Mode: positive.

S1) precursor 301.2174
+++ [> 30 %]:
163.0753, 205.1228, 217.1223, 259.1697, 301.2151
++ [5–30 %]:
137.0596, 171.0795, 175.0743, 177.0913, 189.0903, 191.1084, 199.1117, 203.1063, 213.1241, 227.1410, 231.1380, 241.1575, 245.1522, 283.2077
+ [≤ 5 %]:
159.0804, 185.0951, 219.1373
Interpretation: Likely formula C20H28O2 ([M+H]+, ion C20H29O2+). Likely class: Prenol lipids. Confidence 0.85. Elutes at 7.1 min.
Fragment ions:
301.2151 C20H29O2+ (precursor)
283.2077 C20H27O+
259.1697 C17H23O2+
245.1522 C16H21O2+
241.1575 C17H21O+
231.1380 C15H19O2+
217.1223 C14H17O2+
205.1228 C13H17O2+
203.1063 C13H15O2+
199.1117 C14H15O+
189.0903 C12H13O2+
177.0913 C11H13O2+
175.0743 C11H11O2+
171.0795 C12H11O+
163.0753 C10H11O2+
137.0596 C8H9O2+
Possible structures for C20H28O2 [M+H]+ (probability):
Sugiol, CC(C)c1cc2c(cc1O)C1(C)CCCC(C)(C)C1CC2=O 0.18
CC(C)c1cc2c(cc1O)C(=O)CC1C(C)(C)CCCC21C 0.09
CC(C)C1=C2CCC3C(C)(C)CCCC3(C)C2=CC(=O)C1=O 0.08
Buddlejone, CC(C)C1=CC=C2C(=C(O)CC3C(C)(C)CCCC23C)C1=O 0.07
something else 0.58

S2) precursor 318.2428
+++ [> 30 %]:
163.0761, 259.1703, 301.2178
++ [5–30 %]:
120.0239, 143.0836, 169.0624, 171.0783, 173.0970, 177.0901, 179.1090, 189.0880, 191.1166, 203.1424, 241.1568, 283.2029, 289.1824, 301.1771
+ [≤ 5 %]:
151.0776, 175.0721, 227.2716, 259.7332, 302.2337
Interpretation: Ion formula C20H32NO2+; adduct and structure open. A better scan would help confirm this. Confidence 0.93. Elutes at 7.1 min.
Fragment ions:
301.2178 C20H29O2+
259.1703 C17H23O2+
203.1424 C14H19O+
177.0901 C11H13O2+
173.0970 C12H13O+
163.0761 C10H11O2+

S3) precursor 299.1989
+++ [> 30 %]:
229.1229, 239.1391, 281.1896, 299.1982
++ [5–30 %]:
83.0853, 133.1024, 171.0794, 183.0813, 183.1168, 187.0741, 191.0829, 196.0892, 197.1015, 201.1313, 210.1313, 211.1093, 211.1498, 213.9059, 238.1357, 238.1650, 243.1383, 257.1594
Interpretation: Tentative composition C20H27O2+. Confidence 0.80. Elutes at 7.2 min.
Fragment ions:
299.1982 C20H27O2+ (precursor)
281.1896 C20H25O+
243.1383 C16H19O2+
229.1229 C15H17O2+
211.1498 C16H19+
187.0741 C12H11O2+
183.1168 C14H15+
183.0813 C13H11O+
171.0794 C12H11O+
133.1024 C10H13+
83.0853 C6H11+
Possible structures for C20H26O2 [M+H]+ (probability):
Cc1c2c(cc3cc(C(C)C)c(O)c(O)c13)C(C)(C)CCC2 0.15
CC(C)c1cc2c(cc1O)C1(C)CCCC(C)(C)C1=CC2=O 0.07
something else 0.78

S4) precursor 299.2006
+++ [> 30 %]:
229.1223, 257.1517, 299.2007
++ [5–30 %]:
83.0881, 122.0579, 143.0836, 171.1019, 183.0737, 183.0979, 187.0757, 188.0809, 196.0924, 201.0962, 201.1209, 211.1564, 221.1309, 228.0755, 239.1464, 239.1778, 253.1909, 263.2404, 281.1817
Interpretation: Likely formula C20H26O2 ([M+H]+, ion C20H27O2+). Confidence 0.79. Elutes at 7.2 min.
Fragment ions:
299.2007 C20H27O2+ (precursor)
257.1517 C17H21O2+
239.1778 C18H23+
229.1223 C15H17O2+
221.1309 C17H17+
187.0757 C12H11O2+

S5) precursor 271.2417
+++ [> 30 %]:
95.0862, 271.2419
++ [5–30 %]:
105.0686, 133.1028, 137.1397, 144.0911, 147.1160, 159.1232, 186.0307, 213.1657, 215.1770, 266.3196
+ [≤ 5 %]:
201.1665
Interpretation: Ion formula C20H31+; adduct and structure open. Elutes at 7.3 min.

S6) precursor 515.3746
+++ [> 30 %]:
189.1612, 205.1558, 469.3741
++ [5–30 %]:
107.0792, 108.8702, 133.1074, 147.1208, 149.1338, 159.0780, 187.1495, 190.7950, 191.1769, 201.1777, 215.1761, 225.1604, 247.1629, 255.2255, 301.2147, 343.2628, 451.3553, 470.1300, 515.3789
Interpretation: Ion formula C32H51O5+; adduct and structure open. A better scan would help confirm this. Elutes at 7.3 min.

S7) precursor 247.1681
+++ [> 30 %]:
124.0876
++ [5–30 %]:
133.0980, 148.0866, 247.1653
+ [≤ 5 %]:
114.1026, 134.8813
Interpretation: Tentative composition C12H19N6+. A better scan would help confirm this. Confidence 0.67. Elutes at 7.4 min.
Fragment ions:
247.1653 C12H19N6+ (precursor)
148.0866 C8H10N3+
124.0876 C6H10N3+

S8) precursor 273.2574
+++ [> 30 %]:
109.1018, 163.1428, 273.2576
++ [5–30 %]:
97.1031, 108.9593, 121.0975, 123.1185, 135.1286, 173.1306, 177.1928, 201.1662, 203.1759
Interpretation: Tentative composition C20H33+. Much of the strong signal is not assigned to this ion. Elutes at 7.4 min.

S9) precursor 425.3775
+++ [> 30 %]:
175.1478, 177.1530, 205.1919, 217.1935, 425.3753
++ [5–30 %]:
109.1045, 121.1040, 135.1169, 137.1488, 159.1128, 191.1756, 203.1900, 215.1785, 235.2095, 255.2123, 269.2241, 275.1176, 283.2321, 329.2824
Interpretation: Likely formula C30H48O ([M+H]+, ion C30H49O+). Elutes at 7.5 min.

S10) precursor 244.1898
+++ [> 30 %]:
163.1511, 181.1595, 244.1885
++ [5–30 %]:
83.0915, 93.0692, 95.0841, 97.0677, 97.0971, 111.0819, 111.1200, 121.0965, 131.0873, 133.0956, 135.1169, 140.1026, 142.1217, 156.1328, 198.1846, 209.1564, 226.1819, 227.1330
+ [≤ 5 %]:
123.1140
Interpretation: Precursor loses CH2O2 to 198.1846. No confident formula. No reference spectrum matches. Elutes at 7.6 min.

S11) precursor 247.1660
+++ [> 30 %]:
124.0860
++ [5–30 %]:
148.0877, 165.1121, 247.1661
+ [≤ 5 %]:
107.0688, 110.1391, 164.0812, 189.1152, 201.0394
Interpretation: Tentative composition C12H19N6+. Confidence 0.74. Elutes at 7.8 min.
Fragment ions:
247.1661 C12H19N6+ (precursor)
148.0877 C8H10N3+
124.0860 C6H10N3+

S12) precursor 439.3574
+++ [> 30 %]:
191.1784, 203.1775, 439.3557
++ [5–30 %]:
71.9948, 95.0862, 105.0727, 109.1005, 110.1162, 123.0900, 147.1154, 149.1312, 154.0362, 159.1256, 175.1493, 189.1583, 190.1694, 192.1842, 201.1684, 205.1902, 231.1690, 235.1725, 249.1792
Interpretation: Ion formula C30H47O2+; adduct and structure open. A better scan would help confirm this. Elutes at 7.8 min.

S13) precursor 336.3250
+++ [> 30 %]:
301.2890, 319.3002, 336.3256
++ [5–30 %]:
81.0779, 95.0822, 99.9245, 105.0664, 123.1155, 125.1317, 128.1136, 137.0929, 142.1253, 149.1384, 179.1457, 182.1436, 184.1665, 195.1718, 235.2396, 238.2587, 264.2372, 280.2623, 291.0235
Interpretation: A weak lead: FA 22:2 amide, C22H41NO, [M+H]+. Elutes at 7.9 min.

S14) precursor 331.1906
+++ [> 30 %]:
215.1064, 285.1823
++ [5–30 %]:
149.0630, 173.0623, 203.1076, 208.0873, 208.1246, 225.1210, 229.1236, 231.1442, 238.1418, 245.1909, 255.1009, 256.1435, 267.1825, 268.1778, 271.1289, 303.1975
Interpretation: Precursor loses CO to 303.1975, C3H2O3 to 245.1909. No confident formula. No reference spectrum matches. Elutes at 8.1 min.

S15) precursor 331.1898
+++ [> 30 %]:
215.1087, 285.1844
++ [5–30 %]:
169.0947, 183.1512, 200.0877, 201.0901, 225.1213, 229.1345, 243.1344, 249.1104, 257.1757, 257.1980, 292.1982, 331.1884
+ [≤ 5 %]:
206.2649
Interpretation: [M+H]+ of C20H26O4; a weak lead is Carnosol, CC(C)c1cc2c(c(O)c1O)C13CCCC(C)(C)C1CC2OC3=O or something close to it. Likely class: Prenol lipids. Confidence 0.55. Elutes at 8.1 min.
Fragment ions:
331.1884 C20H27O4+ (precursor)
285.1844 C19H25O2+
249.1104 C14H17O4+
201.0901 C13H13O2+
Possible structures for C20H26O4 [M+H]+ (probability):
Carnosol, CC(C)c1cc2c(c(O)c1O)C13CCCC(C)(C)C1CC2OC3=O 0.33
CC(C)c1cc(O)c2c(c1O)C1CC3C(C)(C)CCCC23C(=O)O1 0.10
CC(C)c1cc2c(c(O)c1O)C13CCCC(C)(COC1=O)C3CC2 0.05
something else 0.52

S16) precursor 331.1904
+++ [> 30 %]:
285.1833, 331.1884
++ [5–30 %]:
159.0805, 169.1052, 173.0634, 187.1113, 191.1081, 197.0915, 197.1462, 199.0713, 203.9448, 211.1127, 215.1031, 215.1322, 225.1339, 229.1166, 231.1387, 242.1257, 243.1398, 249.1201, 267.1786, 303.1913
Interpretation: Tentatively Carnosol, CC(C)c1cc2c(c(O)c1O)C13CCCC(C)(C)C1CC2OC3=O (C20H26O4, [M+H]+). Likely class: Prenol lipids. Confidence 0.56. Elutes at 8.1 min.
Fragment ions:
331.1884 C20H27O4+ (precursor)
285.1833 C19H25O2+
243.1398 C16H19O2+
231.1387 C15H19O2+
211.1127 C15H15O+
191.1081 C12H15O2+
187.1113 C13H15O+
159.0805 C11H11O+
Possible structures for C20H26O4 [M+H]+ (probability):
Carnosol, CC(C)c1cc2c(c(O)c1O)C13CCCC(C)(C)C1CC2OC3=O 0.56
CC(C)c1cc(O)c2c(c1O)C1CC3C(C)(C)CCCC23C(=O)O1 0.04
something else 0.40

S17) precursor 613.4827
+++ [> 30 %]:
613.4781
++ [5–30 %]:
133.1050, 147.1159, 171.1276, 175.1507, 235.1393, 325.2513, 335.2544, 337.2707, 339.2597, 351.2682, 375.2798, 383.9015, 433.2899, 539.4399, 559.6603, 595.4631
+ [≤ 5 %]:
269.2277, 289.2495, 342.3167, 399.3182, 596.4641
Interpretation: Tentative composition C39H65O5+. A better scan would help confirm this. Elutes at 8.2 min.

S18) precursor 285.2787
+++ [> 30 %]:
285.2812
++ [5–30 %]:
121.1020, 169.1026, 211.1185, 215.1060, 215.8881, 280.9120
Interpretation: Tentative composition C18H37O2+. A better scan would help confirm this. Elutes at 8.2 min.

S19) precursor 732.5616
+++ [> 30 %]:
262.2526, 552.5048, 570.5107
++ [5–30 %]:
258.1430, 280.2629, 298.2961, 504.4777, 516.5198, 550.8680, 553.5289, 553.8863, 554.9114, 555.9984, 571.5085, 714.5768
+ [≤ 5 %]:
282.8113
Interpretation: Likely the lipid HexCer 34:1;O4 (C40H77NO10, [M+H]+). Confidence 0.72. Elutes at 8.2 min.
Fragment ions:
571.5085 C38H67O3+
570.5107 C34H68NO5+
504.4777 C33H62NO2+
280.2629 C18H34NO+
262.2526 C18H32N+

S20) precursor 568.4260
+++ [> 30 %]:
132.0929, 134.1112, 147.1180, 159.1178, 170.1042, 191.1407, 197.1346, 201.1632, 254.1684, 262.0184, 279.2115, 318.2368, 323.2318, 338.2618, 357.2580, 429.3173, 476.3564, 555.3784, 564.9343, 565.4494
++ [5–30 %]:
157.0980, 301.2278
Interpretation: By mass alone: 159.1178 C12H15+, 147.1180 C11H15+. No confident formula. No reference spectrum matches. Elutes at 8.5 min.

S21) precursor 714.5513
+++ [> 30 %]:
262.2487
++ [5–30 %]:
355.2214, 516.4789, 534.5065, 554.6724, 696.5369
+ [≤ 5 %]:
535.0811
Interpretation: Tentative composition C40H76NO9+. Much of the strong signal is not assigned to this ion. Elutes at 8.5 min.

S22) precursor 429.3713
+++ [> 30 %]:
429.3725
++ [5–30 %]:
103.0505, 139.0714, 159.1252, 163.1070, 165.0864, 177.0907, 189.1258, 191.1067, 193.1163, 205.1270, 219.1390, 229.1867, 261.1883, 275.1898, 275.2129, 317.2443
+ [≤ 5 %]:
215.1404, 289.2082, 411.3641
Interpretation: Tentative composition C29H49O2+. Elutes at 9.1 min.

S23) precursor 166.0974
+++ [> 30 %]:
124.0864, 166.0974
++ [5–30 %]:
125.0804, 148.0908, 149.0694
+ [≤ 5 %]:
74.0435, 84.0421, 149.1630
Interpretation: Likely formula C8H11N3O ([M+H]+, ion C8H12N3O+). A better scan would help confirm this. Confidence 0.76. Elutes at 9.2 min.
Fragment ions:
166.0974 C8H12N3O+ (precursor)
124.0864 C6H10N3+
Possible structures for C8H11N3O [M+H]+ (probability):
N-(2,5-dimethylpyrimidin-4-yl)acetamide, CC(=O)Nc1nc(C)ncc1C (in silico) 0.07
CC(=O)Nc1cnc(C)nc1C (in silico) 0.03
CC(=O)Nc1nc(C)cnc1C (in silico) 0.03
something else 0.87

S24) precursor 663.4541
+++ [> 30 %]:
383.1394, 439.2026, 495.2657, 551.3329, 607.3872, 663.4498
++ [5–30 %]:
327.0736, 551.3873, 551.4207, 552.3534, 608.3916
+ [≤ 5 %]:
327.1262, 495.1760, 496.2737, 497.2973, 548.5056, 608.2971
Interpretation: Tentatively Tris(2,4-di-tert-butylphenyl)phosphate, CC(C)(C)c1ccc(OP(=O)(Oc2ccc(C(C)(C)C)cc2C(C)(C)C)Oc2ccc(C(C)(C)C)cc2C(C)(C)C)c(C(C)(C)C)c1 (C42H63O4P, [M+H]+). Likely class: Organic phosphoric acids and derivatives. Confidence 0.63. Elutes at 10.1 min.
Fragment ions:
663.4498 C42H64O4P+ (precursor)
607.3872 C38H56O4P+
495.2657 C30H40O4P+
439.2026 C26H32O4P+
383.1394 C22H24O4P+
Possible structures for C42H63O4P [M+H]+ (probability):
Tris(2,4-di-tert-butylphenyl)phosphate, CC(C)(C)c1ccc(OP(=O)(Oc2ccc(C(C)(C)C)cc2C(C)(C)C)Oc2ccc(C(C)(C)C)cc2C(C)(C)C)c(C(C)(C)C)c1 0.63
something else 0.37

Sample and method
Organism: Rosmarinus officinalis
Mass spectrometer: Maxis II qTOF
Sample metadata: material: stem; setting: plant zone 7; method: Maxis II qTOF
Study: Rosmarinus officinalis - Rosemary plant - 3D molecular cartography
